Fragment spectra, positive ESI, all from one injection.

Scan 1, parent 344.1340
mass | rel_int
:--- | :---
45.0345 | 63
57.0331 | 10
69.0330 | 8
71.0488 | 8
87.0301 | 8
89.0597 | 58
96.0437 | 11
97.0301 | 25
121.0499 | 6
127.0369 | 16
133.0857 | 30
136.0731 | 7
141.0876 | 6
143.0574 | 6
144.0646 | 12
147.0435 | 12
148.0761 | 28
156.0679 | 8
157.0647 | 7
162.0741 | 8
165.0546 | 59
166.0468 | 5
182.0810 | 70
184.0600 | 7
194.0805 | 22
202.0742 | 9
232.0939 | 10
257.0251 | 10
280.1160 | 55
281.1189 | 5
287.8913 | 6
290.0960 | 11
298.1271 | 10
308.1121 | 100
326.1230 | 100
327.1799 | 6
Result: [M+H]+ of C15H21NO8; a weak lead is N-Fructosyl tyrosine, O=C(O)C(Cc1ccc(O)cc1)NCC1(O)OC(CO)C(O)C1O or something close to it. Likely class: Carboxylic acids and derivatives. Eluted at 31.7 min.
Ranked candidates for C15H21NO8 [M+H]+: N-Fructosyl tyrosine, O=C(O)C(Cc1ccc(O)cc1)NCC1(O)OC(CO)C(O)C1O, p=0.06; N-(1-deoxy-fructopyranos-1-yl)-tyrosine betaine, O=C(O)C(Cc1ccc(O)cc1)NCC1(O)OCC(O)C(O)C1O, p=0.04; not listed, p=0.90
Peaks: 45.0345 C2H5O+; 57.0331 C3H5O+; 69.0330 C4H5O+; 71.0488 C4H7O+; 89.0597 C4H9O2+; 96.0437 C5H6NO+; 121.0499 C4H9O4+; 133.0857 C6H13O3+; 144.0646 C6H10NO3+; 147.0435 C9H7O2+; 148.0761 C9H10NO+; 157.0647 C11H9O+; 165.0546 C9H9O3+; 182.0810 C9H12NO3+; 184.0600 C8H10NO4+; 194.0805 C10H12NO3+; 280.1160 C14H18NO5+ (CH2O2 + H2O lost); 298.1271 C14H20NO6+ (CH2O2 lost); 308.1121 C15H18NO6+ (2 H2O lost); 326.1230 C15H20NO7+ (H2O lost)

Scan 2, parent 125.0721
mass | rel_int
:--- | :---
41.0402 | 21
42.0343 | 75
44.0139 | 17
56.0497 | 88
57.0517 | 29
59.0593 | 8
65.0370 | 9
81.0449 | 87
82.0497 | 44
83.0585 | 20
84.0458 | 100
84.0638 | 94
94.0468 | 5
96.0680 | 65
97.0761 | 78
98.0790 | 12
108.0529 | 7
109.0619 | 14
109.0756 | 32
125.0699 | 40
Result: Losses from the precursor: CO to 97.0761. Low-mass fragments fit 109.0756 C6H9N2+, 97.0761 C5H9N2+, 81.0449 C4H5N2+, 56.0497 C3H6N+, 42.0343 C2H4N+. Eluted at 32.4 min.

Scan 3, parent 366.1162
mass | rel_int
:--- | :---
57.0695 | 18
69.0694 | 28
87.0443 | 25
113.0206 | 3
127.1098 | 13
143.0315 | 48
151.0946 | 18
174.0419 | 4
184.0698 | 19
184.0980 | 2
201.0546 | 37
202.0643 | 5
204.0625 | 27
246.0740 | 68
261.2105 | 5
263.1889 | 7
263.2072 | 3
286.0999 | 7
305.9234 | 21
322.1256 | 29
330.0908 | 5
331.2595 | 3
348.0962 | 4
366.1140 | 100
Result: Best ion formula, uncertain: C15H21NNaO8+. Eluted at 31.7 min.
Peaks: 57.0695 C4H9+; 69.0694 C5H9+; 87.0443 C4H7O2+; 113.0206 C3H6NaO3+; 143.0315 C4H8NaO4+; 201.0546 C12H9O3+; 204.0625 C9H11NNaO3+; 322.1256 C14H21NNaO6+ (CO2 lost); 366.1140 precursor

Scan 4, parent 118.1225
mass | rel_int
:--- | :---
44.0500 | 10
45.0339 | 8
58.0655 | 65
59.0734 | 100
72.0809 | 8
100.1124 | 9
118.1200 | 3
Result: [M+H]+ of C6H15NO, probably N,N-Diethylethanolamine, CCN(CC)CCO. Likely class: Organonitrogen compounds. Eluted at 32.1 min.
Ranked candidates for C6H15NO [M+H]+: N,N-Diethylethanolamine, CCN(CC)CCO, p=0.79; not listed, p=0.21
Peaks: 44.0500 C2H6N+ (C4H10O lost); 45.0339 C2H5O+ (C4H11N lost); 58.0655 C3H8N+ (C3H8O lost); 72.0809 C4H10N+ (C2H6O lost); 100.1124 C6H14N+ (H2O lost)

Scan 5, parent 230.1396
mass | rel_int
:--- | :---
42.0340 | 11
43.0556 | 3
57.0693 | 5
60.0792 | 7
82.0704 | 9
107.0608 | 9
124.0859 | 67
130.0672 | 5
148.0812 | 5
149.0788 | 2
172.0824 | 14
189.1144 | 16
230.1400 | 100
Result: Best ion formula, uncertain: C12H16N5+. Eluted at 32.1 min.
Peaks: 42.0340 C2H4N+; 57.0693 C4H9+; 107.0608 C6H7N2+; 124.0859 C6H10N3+; 189.1144 C10H13N4+ (C2H3N lost); 230.1400 precursor

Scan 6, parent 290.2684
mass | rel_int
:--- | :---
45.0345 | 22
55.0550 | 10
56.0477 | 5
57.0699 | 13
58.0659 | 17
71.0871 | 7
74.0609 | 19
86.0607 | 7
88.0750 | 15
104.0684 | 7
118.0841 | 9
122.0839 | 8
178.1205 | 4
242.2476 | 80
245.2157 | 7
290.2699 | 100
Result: [M+H]+ of C16H35NO3; a weak lead is N,N-bis(2-hydroxyethyl)dodecan-1-amine oxide, CCCCCCCCCCCC[N+]([O-])(CCO)CCO or something close to it. Likely class: Organonitrogen compounds. Eluted at 32.0 min.
Ranked candidates for C16H35NO3 [M+H]+: N,N-bis(2-hydroxyethyl)dodecan-1-amine oxide, CCCCCCCCCCCC[N+]([O-])(CCO)CCO, p=0.30; not listed, p=0.70
Peaks: 45.0345 C2H5O+; 55.0550 C4H7+; 57.0699 C4H9+; 58.0659 C3H8N+; 74.0609 C3H8NO+; 86.0607 C4H8NO+; 88.0750 C4H10NO+; 242.2476 C15H32NO+ (CH4O2 lost); 290.2699 precursor

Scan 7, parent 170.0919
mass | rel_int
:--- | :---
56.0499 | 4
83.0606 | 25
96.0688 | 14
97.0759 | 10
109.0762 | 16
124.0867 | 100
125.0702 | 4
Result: [M+H]+ of C7H11N3O2, probably 1-Methyl-L-histidine, Cn1cnc(CC(N)C(=O)O)c1. Likely class: Carboxylic acids and derivatives. Eluted at 32.0 min.
Ranked candidates for C7H11N3O2 [M+H]+: 1-Methyl-L-histidine, Cn1cnc(CC(N)C(=O)O)c1, p=0.88; not listed, p=0.12
Peaks: 83.0606 C4H7N2+ from *c1cn(C)cn1; 97.0759 C5H9N2+ from *Cc1cn(C)cn1; 109.0762 C6H9N2+ (CH3NO2 lost); 124.0867 C6H10N3+ (CH2O2 lost); 125.0702 C6H9N2O+ (CH3NO lost)

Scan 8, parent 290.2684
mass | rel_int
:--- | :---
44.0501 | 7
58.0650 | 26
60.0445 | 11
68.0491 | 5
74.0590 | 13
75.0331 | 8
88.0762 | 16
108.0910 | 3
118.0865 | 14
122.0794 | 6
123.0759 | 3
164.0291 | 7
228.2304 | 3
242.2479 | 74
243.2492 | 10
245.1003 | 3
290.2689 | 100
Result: [M+H]+ of C16H35NO3; a weak lead is N,N-bis(2-hydroxyethyl)dodecan-1-amine oxide, CCCCCCCCCCCC[N+]([O-])(CCO)CCO or something close to it. Likely class: Organonitrogen compounds. Eluted at 32.6 min.
Ranked candidates for C16H35NO3 [M+H]+: N,N-bis(2-hydroxyethyl)dodecan-1-amine oxide, CCCCCCCCCCCC[N+]([O-])(CCO)CCO, p=0.58; not listed, p=0.42
Peaks: 44.0501 C2H6N+; 58.0650 C3H8N+; 60.0445 C2H6NO+; 68.0491 C4H6N+; 74.0590 C3H8NO+; 88.0762 C4H10NO+; 118.0865 C5H12NO2+; 228.2304 C14H30NO+ (C2H6O2 lost); 242.2479 C15H32NO+ (CH4O2 lost); 290.2689 precursor

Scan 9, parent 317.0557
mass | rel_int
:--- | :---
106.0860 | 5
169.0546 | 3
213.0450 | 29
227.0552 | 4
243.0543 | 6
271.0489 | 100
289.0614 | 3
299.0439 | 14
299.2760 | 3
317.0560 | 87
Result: Losses from the precursor: H2O to 299.0439, CH2O2 to 271.0489. Low-mass fragments fit 106.0860 C4H12NO2+. Tentative formulas, best first: C10H13N4O6S+ (89% of fragment height). Eluted at 32.4 min.

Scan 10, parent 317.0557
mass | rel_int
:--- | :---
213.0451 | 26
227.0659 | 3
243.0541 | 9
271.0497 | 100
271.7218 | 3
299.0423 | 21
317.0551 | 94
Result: Losses from the precursor: CH2O2 to 271.0497. Tentative formulas, best first: C13H14N2NaO4S+ (78% of fragment height); C10H13N4O6S+ (80% of fragment height). Eluted at 31.8 min.

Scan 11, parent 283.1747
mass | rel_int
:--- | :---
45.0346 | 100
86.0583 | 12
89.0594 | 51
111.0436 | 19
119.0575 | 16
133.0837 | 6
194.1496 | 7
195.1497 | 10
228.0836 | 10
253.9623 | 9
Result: Low-mass fragments fit 89.0594 C4H9O2+, 45.0346 C2H5O+. Often a marker: 89.0594 (polyethylene glycol unit); isomers are possible. Tentative formulas, best first: C13H23N4O3+ (80% of fragment height). Eluted at 32.2 min.

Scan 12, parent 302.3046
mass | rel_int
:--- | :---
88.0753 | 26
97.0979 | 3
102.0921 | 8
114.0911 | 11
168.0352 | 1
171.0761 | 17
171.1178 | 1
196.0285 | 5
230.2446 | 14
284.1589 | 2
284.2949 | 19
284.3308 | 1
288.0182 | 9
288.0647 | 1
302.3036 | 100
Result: Likely formula C18H39NO2 ([M+H]+, ion C18H40NO2+). Eluted at 32.4 min.
Peaks: 88.0753 C4H10NO+; 102.0921 C5H12NO+; 114.0911 C6H12NO+; 284.2949 C18H38NO+ (H2O lost); 302.3036 precursor

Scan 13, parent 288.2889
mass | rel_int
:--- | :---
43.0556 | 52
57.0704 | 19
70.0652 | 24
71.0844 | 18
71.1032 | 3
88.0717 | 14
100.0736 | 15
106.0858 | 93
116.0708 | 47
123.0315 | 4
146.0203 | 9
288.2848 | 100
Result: Low-mass fragments fit 106.0858 C4H12NO2+, 71.0844 C5H11+, 70.0652 C4H8N+, 57.0704 C4H9+. Often a marker: 70.0652 (proline immonium); isomers are possible. Eluted at 32.3 min.

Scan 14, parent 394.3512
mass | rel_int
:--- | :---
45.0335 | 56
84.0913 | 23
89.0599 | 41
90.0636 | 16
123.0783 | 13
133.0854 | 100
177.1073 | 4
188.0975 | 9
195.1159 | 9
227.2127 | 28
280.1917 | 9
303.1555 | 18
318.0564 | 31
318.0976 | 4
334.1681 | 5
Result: Low-mass fragments fit 89.0599 C4H9O2+, 45.0335 C2H5O+. Often a marker: 89.0599 (polyethylene glycol unit); isomers are possible. Eluted at 32.5 min.

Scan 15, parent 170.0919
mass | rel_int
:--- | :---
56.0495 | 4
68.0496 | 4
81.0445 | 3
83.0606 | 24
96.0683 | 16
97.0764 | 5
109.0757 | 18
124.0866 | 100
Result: [M+H]+ of C7H11N3O2, probably 1-Methyl-L-histidine, Cn1cnc(CC(N)C(=O)O)c1. Likely class: Carboxylic acids and derivatives. Eluted at 32.6 min.
Ranked candidates for C7H11N3O2 [M+H]+: 1-Methyl-L-histidine, Cn1cnc(CC(N)C(=O)O)c1, p=0.88; not listed, p=0.12
Peaks: 56.0495 C3H6N+; 68.0496 C4H6N+; 83.0606 C4H7N2+ from *c1cn(C)cn1; 97.0764 C5H9N2+ from *Cc1cn(C)cn1; 109.0757 C6H9N2+ (CH3NO2 lost); 124.0866 C6H10N3+ (CH2O2 lost)

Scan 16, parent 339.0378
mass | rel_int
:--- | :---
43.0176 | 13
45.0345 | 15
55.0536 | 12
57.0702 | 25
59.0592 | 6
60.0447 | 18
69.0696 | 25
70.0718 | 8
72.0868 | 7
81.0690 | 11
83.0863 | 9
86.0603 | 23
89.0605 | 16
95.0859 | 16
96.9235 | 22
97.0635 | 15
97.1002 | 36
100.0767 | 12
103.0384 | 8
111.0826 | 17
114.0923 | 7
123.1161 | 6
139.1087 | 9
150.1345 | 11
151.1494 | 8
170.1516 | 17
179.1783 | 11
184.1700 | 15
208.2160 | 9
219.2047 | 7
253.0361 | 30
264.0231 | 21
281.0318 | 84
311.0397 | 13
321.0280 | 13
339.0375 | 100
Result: Losses from the precursor: H2O to 321.0280, C3H2O3 to 253.0361. Low-mass fragments fit 114.0923 C6H12NO+, 103.0384 C4H7O3+, 100.0767 C5H10NO+, 97.1002 C7H13+, 95.0859 C7H11+, 89.0605 C4H9O2+, 86.0603 C4H8NO+, 83.0863 C6H11+, 69.0696 C5H9+, 60.0447 C2H6NO+, 59.0592 C2H7N2+, 57.0702 C4H9+, 55.0536 C4H7+, 45.0345 C2H5O+, 43.0176 C2H3O+. Often a marker: 89.0605 (polyethylene glycol unit); isomers are possible. Eluted at 32.0 min.

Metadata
Organism: Homo sapiens
Instrument: 6545 Q-TOF LC/MS
Dose: 10 uL injection
Dataset: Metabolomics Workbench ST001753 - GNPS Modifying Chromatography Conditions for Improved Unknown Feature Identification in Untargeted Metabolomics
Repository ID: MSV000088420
